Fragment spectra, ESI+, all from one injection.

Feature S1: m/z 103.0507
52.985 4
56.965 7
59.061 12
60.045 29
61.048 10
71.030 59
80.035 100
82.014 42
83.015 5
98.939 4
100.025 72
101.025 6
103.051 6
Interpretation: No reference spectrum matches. Formula: undetermined. Precursor loses HNCO to 60.045, CO2 to 59.061. Fragments with one fitting formula: 60.045 C2H6NO+, 59.061 C2H7N2+. Observed at 840 s.

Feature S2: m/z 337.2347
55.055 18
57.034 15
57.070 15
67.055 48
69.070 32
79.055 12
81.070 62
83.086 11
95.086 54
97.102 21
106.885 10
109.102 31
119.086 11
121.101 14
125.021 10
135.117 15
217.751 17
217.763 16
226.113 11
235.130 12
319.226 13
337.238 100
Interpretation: Tentative composition C18H34NaO4+. Estimated probability 0.53. Observed at 841 s.
Annotated peaks: 337.238 C18H34NaO4+ precursor; 319.226 C18H32NaO3+ loss of H2O; 135.117 C10H15+; 125.021 C4H6NaO3+; 121.101 C9H13+; 119.086 C9H11+; 109.102 C8H13+; 97.102 C7H13+; 95.086 C7H11+; 83.086 C6H11+; 81.070 C6H9+; 79.055 C6H7+; 69.070 C5H9+; 67.055 C5H7+; 57.070 C4H9+; 57.034 C3H5O+; 55.055 C4H7+

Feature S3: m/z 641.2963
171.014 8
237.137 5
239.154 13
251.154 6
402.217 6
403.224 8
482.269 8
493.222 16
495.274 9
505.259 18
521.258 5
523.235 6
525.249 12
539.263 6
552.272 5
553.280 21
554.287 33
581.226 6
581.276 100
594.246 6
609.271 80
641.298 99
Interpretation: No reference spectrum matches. Formula: undetermined. Precursor loses CH4O to 609.271, C2H4O2 to 581.276. Observed at 842 s.

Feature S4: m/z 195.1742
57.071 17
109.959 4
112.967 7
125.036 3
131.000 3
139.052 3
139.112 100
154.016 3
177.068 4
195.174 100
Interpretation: Ion C13H23O+, likely [M+H]+ of C13H22O; structure open. Estimated probability 0.78. Observed at 843 s.
Annotated peaks: 195.174 C13H23O+ precursor; 139.112 C9H15O+ loss of C4H8; 57.071 C4H9+

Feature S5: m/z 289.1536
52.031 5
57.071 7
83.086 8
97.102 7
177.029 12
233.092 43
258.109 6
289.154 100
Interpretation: [M+Na]+ of C12H27O4P, probably Triisobutyl phosphate, CC(C)COP(=O)(OCC(C)C)OCC(C)C. Estimated probability 0.84. Observed at 844 s.
Annotated peaks: 289.154 C12H27NaO4P+ precursor; 233.092 C8H19NaO4P+ loss of C4H8; 177.029 C4H11NaO4P+; 97.102 C7H13+; 83.086 C6H11+; 57.071 C4H9+
Structure candidates for C12H27O4P [M+Na]+, most likely first: Triisobutyl phosphate, CC(C)COP(=O)(OCC(C)C)OCC(C)C (0.84); something else (0.16)

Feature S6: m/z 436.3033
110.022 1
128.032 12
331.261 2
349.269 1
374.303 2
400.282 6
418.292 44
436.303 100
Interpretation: Ion C23H43NNaO5+, likely [M+Na]+ of C23H43NO5; structure open. Estimated probability 0.82. Observed at 844 s.
Annotated peaks: 436.303 C23H43NNaO5+ precursor; 418.292 C23H41NNaO4+ loss of H2O; 331.261 C20H36NaO2+; 128.032 C3H7NNaO3+

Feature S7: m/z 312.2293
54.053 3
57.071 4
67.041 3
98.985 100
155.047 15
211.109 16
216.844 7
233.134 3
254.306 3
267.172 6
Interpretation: Ion C14H35NO4P+, likely [M+NH4]+ of C14H31O4P; structure open. Likely class: Organic phosphoric acids and derivatives. Estimated probability 0.72. Observed at 845 s.
Annotated peaks: 211.109 C8H20O4P+; 155.047 C4H12O4P+; 98.985 H4O4P+
Structure candidates for C14H31O4P [M+NH4]+, most likely first: dibutyl hexyl phosphate, CCCCCCOP(=O)(OCCCC)OCCCC (0.11); butyl ethyl octyl phosphate, CCCCCCCCOP(=O)(OCC)OCCCC (0.04); something else (0.85)

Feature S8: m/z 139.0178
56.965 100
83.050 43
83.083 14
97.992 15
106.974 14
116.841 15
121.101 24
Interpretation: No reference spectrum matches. Formula: undetermined. Observed at 847 s.

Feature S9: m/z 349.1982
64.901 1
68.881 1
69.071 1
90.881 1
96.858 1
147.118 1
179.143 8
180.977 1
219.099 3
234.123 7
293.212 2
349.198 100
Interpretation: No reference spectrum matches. Formula candidates: C18H30NaO5+ 0.13. Fragments with one fitting formula: 147.118 C11H15+, 69.071 C5H9+. Observed at 847 s.

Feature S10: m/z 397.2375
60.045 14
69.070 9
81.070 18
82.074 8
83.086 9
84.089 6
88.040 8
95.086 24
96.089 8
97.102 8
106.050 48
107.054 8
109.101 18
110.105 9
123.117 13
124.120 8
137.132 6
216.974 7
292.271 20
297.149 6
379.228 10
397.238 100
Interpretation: Tentative composition C25H33O4+. A better scan would help confirm this. Observed at 847 s.

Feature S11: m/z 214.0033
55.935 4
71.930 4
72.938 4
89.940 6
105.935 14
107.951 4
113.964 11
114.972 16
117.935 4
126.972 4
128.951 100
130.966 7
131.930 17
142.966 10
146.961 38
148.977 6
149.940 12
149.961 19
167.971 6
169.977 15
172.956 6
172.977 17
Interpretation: Reads as inorganic or metal-containing ion. Estimated probability 0.80. Observed at 849 s.

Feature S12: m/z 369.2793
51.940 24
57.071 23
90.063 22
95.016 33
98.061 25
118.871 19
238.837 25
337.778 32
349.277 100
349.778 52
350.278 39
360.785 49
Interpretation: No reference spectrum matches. Formula: undetermined. Fragments with one fitting formula: 98.061 C5H8NO+, 57.071 C4H9+. Observed at 849 s.

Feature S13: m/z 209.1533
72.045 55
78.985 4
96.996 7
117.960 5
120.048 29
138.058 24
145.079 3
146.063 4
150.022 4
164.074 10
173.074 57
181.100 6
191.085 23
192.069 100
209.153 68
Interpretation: Tentative composition C13H21O2+. This spectrum alone may not be enough to confirm it. Some main peaks are unassigned, so the spectrum may be mixed. Observed at 850 s.

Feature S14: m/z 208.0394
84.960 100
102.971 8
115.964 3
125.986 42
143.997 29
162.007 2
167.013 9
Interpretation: Reads as calcium adduct ion (CaC7H10N3O2+). Estimated probability 0.60. Observed at 850 s.

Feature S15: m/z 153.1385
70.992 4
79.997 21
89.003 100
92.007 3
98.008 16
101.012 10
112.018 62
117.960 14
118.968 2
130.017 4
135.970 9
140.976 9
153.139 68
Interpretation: The ion is C9H17N2+. Another ion of the same compound would help confirm this. Some main peaks are unassigned, so the spectrum may be mixed. Observed at 851 s.

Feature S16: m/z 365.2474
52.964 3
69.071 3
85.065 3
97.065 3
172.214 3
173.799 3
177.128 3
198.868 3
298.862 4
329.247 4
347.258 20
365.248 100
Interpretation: Tentative composition C20H38NaO2S+. Another ion of the same compound would help confirm this. Observed at 852 s.

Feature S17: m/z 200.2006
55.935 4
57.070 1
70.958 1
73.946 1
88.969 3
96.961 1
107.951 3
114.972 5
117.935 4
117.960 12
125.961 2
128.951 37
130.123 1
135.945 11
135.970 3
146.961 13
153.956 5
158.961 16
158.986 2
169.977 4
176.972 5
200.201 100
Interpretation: Tentative composition C12H26NO+. Observed at 852 s.

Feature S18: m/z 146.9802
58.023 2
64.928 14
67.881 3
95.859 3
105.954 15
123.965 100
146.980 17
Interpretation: Reads as magnesium adduct ion (MgC2H4N2O2Cl+). Estimated probability 0.69. Observed at 852 s.

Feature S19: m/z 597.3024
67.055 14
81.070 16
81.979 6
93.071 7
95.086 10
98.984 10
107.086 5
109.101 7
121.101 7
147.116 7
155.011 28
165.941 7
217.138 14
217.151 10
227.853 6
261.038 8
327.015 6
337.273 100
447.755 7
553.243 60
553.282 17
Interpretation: Probably LPI 18:2, C27H49O12P, as [M+H]+. Estimated probability 0.77. Observed at 853 s.
Annotated peaks: 553.243 C24H42O12P+ loss of C3H8; 337.273 C21H37O3+; 261.038 C6H14O9P+; 155.011 C3H8O5P+; 147.116 C11H15+; 121.101 C9H13+; 109.101 C8H13+; 107.086 C8H11+; 98.984 H4O4P+; 95.086 C7H11+; 93.071 C7H9+; 81.070 C6H9+; 67.055 C5H7+

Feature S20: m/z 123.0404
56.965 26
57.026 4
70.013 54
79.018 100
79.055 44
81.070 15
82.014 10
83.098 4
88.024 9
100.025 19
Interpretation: Reads as magnesium adduct ion (MgC4H7N2O+). A better scan would help confirm this. Estimated probability 0.73. Observed at 854 s.

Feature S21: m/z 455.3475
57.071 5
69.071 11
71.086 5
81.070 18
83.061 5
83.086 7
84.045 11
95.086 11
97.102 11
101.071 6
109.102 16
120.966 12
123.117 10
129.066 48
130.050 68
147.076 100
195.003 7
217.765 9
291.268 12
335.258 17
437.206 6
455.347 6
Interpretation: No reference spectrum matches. Formula: undetermined. Fragments with one fitting formula: 147.076 C5H11N2O3+, 130.050 C5H8NO3+, 129.066 C5H9N2O2+, 123.117 C9H15+, 109.102 C8H13+, 101.071 C4H9N2O+, 97.102 C7H13+, 95.086 C7H11+, 84.045 C4H6NO+, 83.086 C6H11+, 81.070 C6H9+, 71.086 C5H11+, 69.071 C5H9+, 57.071 C4H9+. Observed at 856 s.

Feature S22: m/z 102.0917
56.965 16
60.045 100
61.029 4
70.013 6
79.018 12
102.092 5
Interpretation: Tentative composition C5H12NO+. Another ion of the same compound would help confirm this. Estimated probability 0.75. Observed at 856 s.
Annotated peaks: 102.092 C5H12NO+ precursor; 60.045 C2H6NO+ loss of C3H6

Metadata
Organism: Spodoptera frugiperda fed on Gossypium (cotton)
Mass spectrometer: Q Exactive
Preparation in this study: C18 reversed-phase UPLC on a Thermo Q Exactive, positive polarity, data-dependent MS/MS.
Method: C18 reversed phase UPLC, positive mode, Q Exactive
Material: larval faeces
Dataset: Massive Cotton pos gutcontent faeces
